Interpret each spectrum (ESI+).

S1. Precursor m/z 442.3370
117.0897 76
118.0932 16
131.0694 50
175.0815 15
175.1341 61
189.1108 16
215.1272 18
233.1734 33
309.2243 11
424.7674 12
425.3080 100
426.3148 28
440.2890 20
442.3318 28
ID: Ion formula probably C21H48NO8+. Class: Organooxygen compounds. Retention time: 244 s.
Peaks: 131.0694 C6H11O3+; 175.1341 C12H17N+•; 189.1108 C9H17O4+; 215.1272 C11H19O4+; 233.1734 C12H25O4+; 425.3080 C21H45O8+ loss of NH3; 442.3318 C21H48NO8+ (precursor)

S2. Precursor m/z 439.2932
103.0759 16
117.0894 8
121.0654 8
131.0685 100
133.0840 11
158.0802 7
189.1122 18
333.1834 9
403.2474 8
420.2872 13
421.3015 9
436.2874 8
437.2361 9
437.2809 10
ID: Ion formula probably C21H43O9+. Another ion of the same compound would help confirm this. Retention time: 246 s.

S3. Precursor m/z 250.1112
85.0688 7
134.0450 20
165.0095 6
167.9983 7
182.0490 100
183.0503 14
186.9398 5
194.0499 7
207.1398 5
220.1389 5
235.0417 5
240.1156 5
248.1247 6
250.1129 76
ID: Ion formula probably C11H16N5S+. A better scan would help confirm this. Retention time: 240 s.
Peaks: 134.0450 C5H4N5+ loss of C6H12S; 182.0490 C6H8N5S+ loss of C5H8; 194.0499 C7H8N5S+ loss of C4H8; 250.1129 C11H16N5S+ (precursor)
Candidates for C11H15N5S [M+H]+, with the chance of each: 0.17 N-(3-methylbut-2-enyl)-2-methylsulfanyl-7H-purin-6-amine, CSc1nc(NCC=C(C)C)c2[nH]cnc2n1; 0.83 not listed

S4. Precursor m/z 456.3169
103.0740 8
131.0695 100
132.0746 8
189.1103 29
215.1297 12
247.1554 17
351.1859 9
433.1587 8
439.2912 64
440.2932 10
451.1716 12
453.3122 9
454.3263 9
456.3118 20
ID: Ion formula probably C21H46NO9+. The call may need more than this one scan. Retention time: 246 s.
Peaks: 131.0695 C6H11O3+; 215.1297 C14H17NO+•; 247.1554 C15H21NO2+•; 439.2912 C21H43O9+ loss of NH3; 456.3118 C21H46NO9+ (precursor)
Candidates for C21H42O9 [M+NH4]+, with the chance of each: 0.10 CC(O)COC(C)COC(C)COC(C)COC(C)COC(C)COC(C)C(=O)O (in silico); 0.90 not listed

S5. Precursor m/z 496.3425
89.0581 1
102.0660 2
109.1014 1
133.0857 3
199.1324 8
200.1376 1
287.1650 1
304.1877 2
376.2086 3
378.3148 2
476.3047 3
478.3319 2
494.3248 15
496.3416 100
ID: Ion formula probably C31H46NO4+. The call may need more than this one scan. Retention time: 241 s.

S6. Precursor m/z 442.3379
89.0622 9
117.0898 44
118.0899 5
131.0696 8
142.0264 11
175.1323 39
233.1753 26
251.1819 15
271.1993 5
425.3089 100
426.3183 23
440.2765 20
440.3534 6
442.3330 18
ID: Tentatively PPG (7), CC(O)COC(C)COC(C)COC(C)COC(C)COC(C)COC(C)CO or a related isomer (C21H44O8, [M+NH4]+). Class: Organooxygen compounds. Retention time: 242 s.
Peaks: 117.0898 C6H13O2+; 131.0696 C6H11O3+; 142.0264 C6H6O4+•; 175.1323 C9H19O3+; 233.1753 C12H25O4+; 425.3089 C21H45O8+ loss of NH3; 442.3330 C21H48NO8+ (precursor)
Candidates for C21H44O8 [M+NH4]+, with the chance of each: 0.22 PPG (7), CC(O)COC(C)COC(C)COC(C)COC(C)COC(C)COC(C)CO; 0.10 OCCCOCCCOCCCOCCCOCCCOCCCOCCCO; 0.05 CC(O)COCC(C)OCC(C)OCC(C)OCC(C)OCC(C)OCC(C)O; 0.63 not listed

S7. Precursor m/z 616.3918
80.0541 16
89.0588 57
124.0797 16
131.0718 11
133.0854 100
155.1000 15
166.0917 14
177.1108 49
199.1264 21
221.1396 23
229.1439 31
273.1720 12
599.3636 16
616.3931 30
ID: Ion formula probably C28H58NO13+. Retention time: 247 s.
Peaks: 89.0588 C4H9O2+; 133.0854 C6H13O3+; 221.1396 C13H19NO2+•; 229.1439 C12H21O4+; 273.1720 C17H23NO2+•; 599.3636 C28H55O13+ loss of NH3; 616.3931 C28H58NO13+ (precursor)

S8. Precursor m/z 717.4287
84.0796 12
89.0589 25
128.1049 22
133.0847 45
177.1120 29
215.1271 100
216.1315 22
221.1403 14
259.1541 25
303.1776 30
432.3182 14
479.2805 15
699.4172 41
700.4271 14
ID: Mass differences fit H2O to 699.4172. Low-mass fragments fit 89.0589 C4H9O2+, 84.0796 C5H10N+. Formula: undetermined. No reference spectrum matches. Retention time: 239 s.

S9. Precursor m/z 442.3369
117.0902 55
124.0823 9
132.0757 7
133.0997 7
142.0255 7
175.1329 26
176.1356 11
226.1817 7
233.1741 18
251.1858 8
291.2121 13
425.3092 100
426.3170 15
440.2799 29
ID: Tentatively PPG (7), CC(O)COC(C)COC(C)COC(C)COC(C)COC(C)COC(C)CO or a related isomer (C21H44O8, [M+NH4]+). A better scan would help confirm this. Retention time: 241 s.
Peaks: 117.0902 C6H13O2+; 175.1329 C9H19O3+; 233.1741 C12H25O4+; 251.1858 C12H27O5+ loss of C9H21NO3; 425.3092 C21H45O8+ loss of NH3
Candidates for C21H44O8 [M+NH4]+, with the chance of each: 0.38 PPG (7), CC(O)COC(C)COC(C)COC(C)COC(C)COC(C)COC(C)CO; 0.05 CC(O)COCC(C)OCC(C)OCC(C)OCC(C)OCC(C)OCC(C)O; 0.57 not listed

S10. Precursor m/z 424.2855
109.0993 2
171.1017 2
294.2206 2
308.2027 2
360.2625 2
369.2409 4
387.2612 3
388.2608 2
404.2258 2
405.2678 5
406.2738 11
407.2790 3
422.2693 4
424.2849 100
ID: Mass differences fit H2O to 406.2738. Tentative formulas, best first: C27H38NO3+ 0.92. The first would be C27H37NO3 as [M+H]+. If C27H38NO3+: peaks explained: 406.2738 C27H36NO2+, 388.2608 C27H34NO+, 369.2409 C24H33O3+, 294.2206 C21H28N+, 171.1017 C9H15O3+. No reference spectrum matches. Retention time: 240 s.

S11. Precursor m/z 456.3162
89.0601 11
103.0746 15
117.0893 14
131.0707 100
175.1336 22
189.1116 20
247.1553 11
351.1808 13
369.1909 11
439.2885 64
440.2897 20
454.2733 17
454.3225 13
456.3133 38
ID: C21H46NO9+; most likely C21H42O9 as [M+NH4]+. No structure assigned. A better scan would help confirm this. Retention time: 247 s.
Peaks: 89.0601 C4H9O2+; 103.0746 C5H11O2+; 131.0707 C6H11O3+; 175.1336 C9H19O3+; 189.1116 C9H17O4+; 247.1553 C15H21NO2+•; 439.2885 C21H43O9+ loss of NH3; 456.3133 C21H46NO9+ (precursor)
Candidates for C21H42O9 [M+NH4]+, with the chance of each: 0.14 CC(O)COC(C)COC(C)COC(C)COC(C)COC(C)COC(C)C(=O)O (in silico); 0.03 CC(O)COC(C)COC(C)COC(C)COC(C)COC(C)COCCC(=O)O; 0.83 not listed

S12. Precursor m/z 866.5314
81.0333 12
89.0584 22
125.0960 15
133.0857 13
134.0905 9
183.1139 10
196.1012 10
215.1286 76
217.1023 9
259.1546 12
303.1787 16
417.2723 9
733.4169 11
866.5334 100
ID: C39H80NO19+; most likely C39H76O19 as [M+NH4]+. No structure assigned. A better scan would help confirm this. Retention time: 244 s.
Peaks: 81.0333 C5H5O+; 125.0960 C8H13O+; 133.0857 C6H13O3+; 215.1286 C11H19O4+; 259.1546 C13H23O5+; 303.1787 C15H27O6+; 733.4169 C33H65O17+ loss of C6H15NO2
Candidates for C39H76O19 [M+NH4]+, with the chance of each: 0.17 O=C(O)CCCCCCCC(=O)OCCOCCOCCOCCOCCOCCOCCOCCOCCOCCOCCOCCOCCOCCOCCO (in silico); 0.83 not listed

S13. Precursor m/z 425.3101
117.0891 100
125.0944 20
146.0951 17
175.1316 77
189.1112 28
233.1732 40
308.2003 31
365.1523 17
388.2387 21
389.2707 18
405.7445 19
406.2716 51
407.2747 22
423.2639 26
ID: Ion formula probably C21H45O8+. A better scan would help confirm this. Retention time: 242 s.

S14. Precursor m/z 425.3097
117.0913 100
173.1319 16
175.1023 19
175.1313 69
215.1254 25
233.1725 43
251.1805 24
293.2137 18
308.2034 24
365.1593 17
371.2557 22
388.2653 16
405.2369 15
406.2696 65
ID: Ion formula probably C21H45O8+. A better scan would help confirm this. Retention time: 243 s.

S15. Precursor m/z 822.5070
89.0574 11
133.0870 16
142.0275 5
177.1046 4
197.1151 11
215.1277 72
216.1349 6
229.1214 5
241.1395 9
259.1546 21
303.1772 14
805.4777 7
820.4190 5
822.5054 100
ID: C37H76NO18+; most likely C37H72O18 as [M+NH4]+. No structure assigned. A better scan would help confirm this. Retention time: 242 s.
Peaks: 215.1277 C11H19O4+; 229.1214 C15H17O2+; 259.1546 C13H23O5+; 805.4777 C37H73O18+ loss of NH3; 822.5054 C37H76NO18+ (precursor)
Candidates for C37H72O18 [M+NH4]+, with the chance of each: 0.14 O=C(O)CCCCCCCC(=O)OCCOCCOCCOCCOCCOCCOCCOCCOCCOCCOCCOCCOCCOCCO (in silico); 0.86 not listed

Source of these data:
Organism: Homo sapiens
Mass spectrometer: maXis
Study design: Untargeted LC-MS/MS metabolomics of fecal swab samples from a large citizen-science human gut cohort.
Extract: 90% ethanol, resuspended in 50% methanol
Material: feces
Data set: AmericanGut3K dataset
Accession: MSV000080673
